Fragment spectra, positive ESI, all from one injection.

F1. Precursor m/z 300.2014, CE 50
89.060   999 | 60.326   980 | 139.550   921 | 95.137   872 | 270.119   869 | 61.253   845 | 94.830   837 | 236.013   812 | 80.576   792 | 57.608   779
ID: Best ion formula, uncertain: C12H30NO7+. Another ion of the same compound would help confirm this. Much of the strong signal is not assigned to this ion. tR 7.4 min.

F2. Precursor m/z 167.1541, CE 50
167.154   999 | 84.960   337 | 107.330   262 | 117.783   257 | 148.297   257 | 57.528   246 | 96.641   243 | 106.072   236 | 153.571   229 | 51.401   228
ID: Best ion formula, uncertain: C10H19N2+. Another ion of the same compound would help confirm this. Much of the strong signal is not assigned to this ion. tR 7.4 min.

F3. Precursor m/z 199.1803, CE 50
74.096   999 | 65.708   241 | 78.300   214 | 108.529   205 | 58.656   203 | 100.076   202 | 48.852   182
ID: Ion C11H23N2O+, likely [M+H]+ of C11H22N2O; structure open. Likely class: Organic carbonic acids and derivatives. Confidence 0.89. tR 7.4 min.
Candidates for C11H22N2O [M+H]+, with the chance of each: 3-cyclohexyl-1,1-diethylurea, CCN(CC)C(=O)NC1CCCCC1, p=0.21; something else, p=0.79

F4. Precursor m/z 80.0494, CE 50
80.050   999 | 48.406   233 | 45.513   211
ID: Best ion formula, uncertain: C5H6N+. May be an in-source fragment. tR 7.4 min.

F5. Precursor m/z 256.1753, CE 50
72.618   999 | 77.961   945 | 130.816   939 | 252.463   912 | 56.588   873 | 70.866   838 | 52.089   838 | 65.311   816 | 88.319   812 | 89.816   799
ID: Best ion formula, uncertain: C10H26NO6+. Another ion of the same compound would help confirm this. Much of the strong signal is not assigned to this ion. tR 7.4 min.

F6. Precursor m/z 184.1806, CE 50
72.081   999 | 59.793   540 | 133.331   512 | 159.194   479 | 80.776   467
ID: Ion formula C10H22N3+; adduct and structure open. This scan alone may not settle the call. Much of the strong signal is not assigned to this ion. tR 7.4 min.

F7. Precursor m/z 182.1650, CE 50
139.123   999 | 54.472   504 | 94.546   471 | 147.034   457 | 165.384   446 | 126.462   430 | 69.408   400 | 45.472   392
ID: Ion formula C10H20N3+; adduct and structure open. This scan alone may not settle the call. Much of the strong signal is not assigned to this ion. tR 7.4 min.

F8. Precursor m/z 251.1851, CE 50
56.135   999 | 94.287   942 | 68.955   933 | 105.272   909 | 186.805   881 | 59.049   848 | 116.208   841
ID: Best ion formula, uncertain: C12H27O5+. This scan alone may not settle the call. Much of the strong signal is not assigned to this ion. tR 7.4 min.

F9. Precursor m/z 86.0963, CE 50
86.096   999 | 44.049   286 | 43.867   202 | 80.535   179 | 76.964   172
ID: Losses from the precursor: C3H6 to 44.049. Ion formula C5H12N+; adduct and structure open. This scan alone may not settle the call. tR 7.4 min.

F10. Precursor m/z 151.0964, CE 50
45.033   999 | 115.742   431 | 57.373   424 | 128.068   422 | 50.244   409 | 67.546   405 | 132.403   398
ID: Ion formula C6H15O4+; adduct and structure open. Much of the strong signal is not assigned to this ion. tR 7.4 min.

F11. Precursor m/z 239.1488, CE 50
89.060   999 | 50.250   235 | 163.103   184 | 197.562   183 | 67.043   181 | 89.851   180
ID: [M+H]+ of C10H22O6; best candidate, uncertain: pentaethylene glycol, OCCOCCOCCOCCOCCO. Confidence 0.52. tR 7.4 min.
Candidates for C10H22O6 [M+H]+, with the chance of each: pentaethylene glycol, OCCOCCOCCOCCOCCO, p=0.52; something else, p=0.48

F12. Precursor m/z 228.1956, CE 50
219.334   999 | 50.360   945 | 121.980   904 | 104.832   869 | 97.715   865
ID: Ion formula C13H26NO2+; adduct and structure open. This scan alone may not settle the call. Much of the strong signal is not assigned to this ion. The spectrum may be mixed. tR 7.4 min.

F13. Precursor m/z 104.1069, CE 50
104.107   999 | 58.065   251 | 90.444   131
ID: Losses from the precursor: C2H6O to 58.065. Ion formula C5H14NO+; adduct and structure open. This scan alone may not settle the call. Confidence 0.98. tR 7.4 min.

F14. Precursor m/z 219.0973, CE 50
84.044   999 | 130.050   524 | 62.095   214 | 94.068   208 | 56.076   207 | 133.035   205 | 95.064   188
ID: Ion C8H15N2O5+, likely [M+H]+ of C8H14N2O5; structure open. Likely class: Carboxylic acids and derivatives. Confidence 0.89. tR 7.4 min.
Candidates for C8H14N2O5 [M+H]+, with the chance of each: Alanine glutamate, CC(N)C(=O)NC(CCC(=O)O)C(=O)O, p=0.44; CC(NC(=O)CCC(N)C(=O)O)C(=O)O, p=0.16; something else, p=0.40

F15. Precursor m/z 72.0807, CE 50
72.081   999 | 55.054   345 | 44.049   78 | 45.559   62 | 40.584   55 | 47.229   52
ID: Losses from the precursor: NH3 to 55.054, C2H4 to 44.049. Ion C4H10N+, likely [M+H]+ of C4H9N; structure open. Confidence 0.88. tR 7.4 min.
Candidates, with the chance of each: Pyrrolidine, C1CCNC1 as [M+H]+, p=0.22; 1-aminobutan-2-ol, CCC(O)CN as [M+H-H2O]+, p=0.03; something else, p=0.75

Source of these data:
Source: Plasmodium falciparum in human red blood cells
MS platform: Thermo Orbitrap Exploris 240
Health: infected
Time: 8 h
Material: red blood cells
Dose: 41 µM
Strain: PfD7-GFP
This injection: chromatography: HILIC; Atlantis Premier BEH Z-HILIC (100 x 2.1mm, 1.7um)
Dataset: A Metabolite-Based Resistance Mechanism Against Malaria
